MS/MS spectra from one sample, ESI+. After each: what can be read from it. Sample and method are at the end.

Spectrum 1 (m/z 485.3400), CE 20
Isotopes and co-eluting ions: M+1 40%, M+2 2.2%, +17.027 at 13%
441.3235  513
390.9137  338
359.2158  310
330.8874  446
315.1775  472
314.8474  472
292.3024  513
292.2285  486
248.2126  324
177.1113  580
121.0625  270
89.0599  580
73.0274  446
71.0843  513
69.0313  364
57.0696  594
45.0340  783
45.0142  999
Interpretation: By mass alone: 89.0599 C4H9O2+, 73.0274 C3H5O2+, 71.0843 C5H11+, 57.0696 C4H9+, 45.0340 C2H5O+. No formula scored well. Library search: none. Eluted at 1336 s.

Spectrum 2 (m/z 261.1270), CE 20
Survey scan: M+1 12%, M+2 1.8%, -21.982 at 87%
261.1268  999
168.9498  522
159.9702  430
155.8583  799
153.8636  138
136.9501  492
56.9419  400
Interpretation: Ion formula probably C10H22NaO6+. Another ion of the same compound would help confirm this. Some main peaks are unassigned, so the spectrum may be mixed. Eluted at 1336 s.

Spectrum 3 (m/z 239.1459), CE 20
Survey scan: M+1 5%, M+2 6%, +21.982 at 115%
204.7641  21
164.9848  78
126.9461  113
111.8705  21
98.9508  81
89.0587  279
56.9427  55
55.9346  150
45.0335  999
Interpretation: Tentatively pentaethylene glycol, OCCOCCOCCOCCOCCO (C10H22O6, [M+H]+). This scan alone may not settle the call. Estimated probability 0.59. Eluted at 1336 s.
Candidates for C10H22O6 [M+H]+, with the chance of each: pentaethylene glycol, OCCOCCOCCOCCOCCO 0.59; something else 0.41
Peaks: 89.0587: C4H9O2+ loss of C6H14O4; 45.0335: C2H5O+ loss of C8H18O5

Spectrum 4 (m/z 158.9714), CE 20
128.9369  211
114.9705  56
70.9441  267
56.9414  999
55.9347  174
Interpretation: Likely inorganic or metal-containing ion. Estimated probability 0.65. Eluted at 1336 s.

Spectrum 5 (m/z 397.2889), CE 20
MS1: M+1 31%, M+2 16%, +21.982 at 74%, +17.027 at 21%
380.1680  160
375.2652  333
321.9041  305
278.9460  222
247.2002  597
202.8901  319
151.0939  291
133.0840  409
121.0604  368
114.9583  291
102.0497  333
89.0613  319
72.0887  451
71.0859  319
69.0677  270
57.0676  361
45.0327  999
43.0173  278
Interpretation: By mass alone: 71.0859 C5H11+, 69.0677 C5H9+, 45.0327 C2H5O+, 43.0173 C2H3O+. No formula scored well. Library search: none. Eluted at 1336 s.

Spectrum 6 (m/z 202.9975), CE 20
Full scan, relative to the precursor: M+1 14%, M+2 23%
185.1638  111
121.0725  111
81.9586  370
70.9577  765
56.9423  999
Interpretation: Likely inorganic or metal-containing ion. Estimated probability 0.65. Eluted at 1336 s.

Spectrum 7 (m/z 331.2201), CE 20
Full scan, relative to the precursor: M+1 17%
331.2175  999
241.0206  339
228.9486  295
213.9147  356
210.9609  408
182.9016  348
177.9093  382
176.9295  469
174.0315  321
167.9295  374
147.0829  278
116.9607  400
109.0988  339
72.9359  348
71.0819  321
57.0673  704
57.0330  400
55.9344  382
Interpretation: By mass alone: 57.0330 C3H5O+. No formula scored well. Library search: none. Eluted at 1337 s.

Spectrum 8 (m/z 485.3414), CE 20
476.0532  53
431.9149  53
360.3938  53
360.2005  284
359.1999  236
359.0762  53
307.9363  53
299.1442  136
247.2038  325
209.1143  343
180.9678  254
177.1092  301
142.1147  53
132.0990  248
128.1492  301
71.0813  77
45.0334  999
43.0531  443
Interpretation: By mass alone: 45.0334 C2H5O+, 43.0531 C3H7+. No formula scored well. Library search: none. Eluted at 1337 s.

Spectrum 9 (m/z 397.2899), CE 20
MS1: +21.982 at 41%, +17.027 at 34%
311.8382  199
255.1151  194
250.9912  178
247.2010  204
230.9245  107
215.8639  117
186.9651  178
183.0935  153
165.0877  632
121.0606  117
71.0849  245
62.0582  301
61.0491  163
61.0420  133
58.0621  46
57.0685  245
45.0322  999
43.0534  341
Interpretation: By mass alone: 71.0849 C5H11+, 62.0582 C2H8NO+, 57.0685 C4H9+, 45.0322 C2H5O+, 43.0534 C3H7+. No formula scored well. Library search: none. Eluted at 1337 s.

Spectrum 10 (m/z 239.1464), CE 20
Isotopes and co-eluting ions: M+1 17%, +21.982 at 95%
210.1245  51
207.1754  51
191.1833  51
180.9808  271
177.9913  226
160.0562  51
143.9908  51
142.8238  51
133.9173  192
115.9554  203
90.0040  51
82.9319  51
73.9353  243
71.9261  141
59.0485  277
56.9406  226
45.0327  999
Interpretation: Ion formula probably C10H23O6+. This scan alone may not settle the call. Some main peaks are unassigned, so the spectrum may be mixed. Eluted at 1337 s.

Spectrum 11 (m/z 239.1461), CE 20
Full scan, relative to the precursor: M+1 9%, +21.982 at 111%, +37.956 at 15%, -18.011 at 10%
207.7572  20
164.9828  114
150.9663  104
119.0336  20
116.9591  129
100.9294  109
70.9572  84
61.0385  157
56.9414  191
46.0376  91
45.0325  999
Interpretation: Tentatively pentaethylene glycol, OCCOCCOCCOCCOCCO (C10H22O6, [M+H]+). This scan alone may not settle the call. Estimated probability 0.59. Eluted at 1337 s.
Candidates for C10H22O6 [M+H]+, with the chance of each: pentaethylene glycol, OCCOCCOCCOCCOCCO 0.59; something else 0.41
Peaks: 45.0325: C2H5O+ loss of C8H18O5

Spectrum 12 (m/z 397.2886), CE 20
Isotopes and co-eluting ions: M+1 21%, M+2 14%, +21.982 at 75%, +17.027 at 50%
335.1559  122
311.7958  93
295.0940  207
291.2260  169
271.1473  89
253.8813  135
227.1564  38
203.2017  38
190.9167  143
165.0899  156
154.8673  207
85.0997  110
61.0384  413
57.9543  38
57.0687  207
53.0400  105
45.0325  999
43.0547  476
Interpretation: By mass alone: 85.0997 C6H13+, 57.0687 C4H9+, 53.0400 C4H5+, 45.0325 C2H5O+, 43.0547 C3H7+. No formula scored well. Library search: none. Eluted at 1337 s.

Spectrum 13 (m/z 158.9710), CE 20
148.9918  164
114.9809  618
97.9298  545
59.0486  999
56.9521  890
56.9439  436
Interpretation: Likely inorganic or metal-containing ion. Estimated probability 0.65. Eluted at 1338 s.

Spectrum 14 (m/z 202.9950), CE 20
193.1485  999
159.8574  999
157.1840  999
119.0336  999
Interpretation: Likely inorganic or metal-containing ion. This scan alone may not settle the call. Estimated probability 0.78. Eluted at 1338 s.

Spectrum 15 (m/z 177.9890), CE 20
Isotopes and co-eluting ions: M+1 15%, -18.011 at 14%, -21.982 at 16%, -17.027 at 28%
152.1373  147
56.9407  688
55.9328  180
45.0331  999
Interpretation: Likely inorganic or metal-containing ion. This scan alone may not settle the call. Estimated probability 0.78. Eluted at 1338 s.

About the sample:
Organism or sample type: Homo sapiens
Instrument: Bruker TIMS tof MS
Preparation in this study: Urine centrifuged, passed through 10 kDa FASP membrane (filtrate and residue collected) or left untreated, water-diluted; reversed-phase C18 LC, Bruker timsTOF/QTOF, positive mode, auto-MS/MS.
This injection: extract: FASP filtrate; material: urine; factor: Metabolite peak Area; sample source: Urine; chromatography: Reversed phase; Bruker Intensity Solo 1.8 C18-2 (2.1 × 100 mm 1.8 μm 90 Å)
Title: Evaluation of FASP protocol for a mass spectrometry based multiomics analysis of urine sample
